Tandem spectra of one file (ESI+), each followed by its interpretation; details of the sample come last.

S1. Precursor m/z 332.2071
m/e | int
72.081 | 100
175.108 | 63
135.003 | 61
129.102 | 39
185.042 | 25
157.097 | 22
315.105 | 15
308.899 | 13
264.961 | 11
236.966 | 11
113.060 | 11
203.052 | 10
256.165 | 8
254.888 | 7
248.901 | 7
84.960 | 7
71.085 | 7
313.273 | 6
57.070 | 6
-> Tentative composition C16H30NO6+. The call may need more than this one scan. Some main peaks are unassigned, so the spectrum may be mixed. Retention 53 s.

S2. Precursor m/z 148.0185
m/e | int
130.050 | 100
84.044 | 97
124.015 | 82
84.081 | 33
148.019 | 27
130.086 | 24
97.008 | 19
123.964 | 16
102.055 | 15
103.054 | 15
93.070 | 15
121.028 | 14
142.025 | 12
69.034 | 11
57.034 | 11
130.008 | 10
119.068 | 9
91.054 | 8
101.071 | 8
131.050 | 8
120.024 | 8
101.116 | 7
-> Mass differences fit H2O to 130.008. By mass alone: 69.034 C4H5O+, 57.034 C3H5O+. No formula scored well. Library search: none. Retention 54 s.

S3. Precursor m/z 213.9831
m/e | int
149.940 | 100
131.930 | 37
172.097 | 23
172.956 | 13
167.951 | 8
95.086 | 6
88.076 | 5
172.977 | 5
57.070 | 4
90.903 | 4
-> No formula scored well. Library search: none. Retention 52 s.

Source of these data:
Organism: Baboon
Acquired on: Q Exactive
Study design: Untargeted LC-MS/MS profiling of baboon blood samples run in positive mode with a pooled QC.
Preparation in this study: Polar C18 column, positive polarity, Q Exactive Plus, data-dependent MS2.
Material: blood
Method: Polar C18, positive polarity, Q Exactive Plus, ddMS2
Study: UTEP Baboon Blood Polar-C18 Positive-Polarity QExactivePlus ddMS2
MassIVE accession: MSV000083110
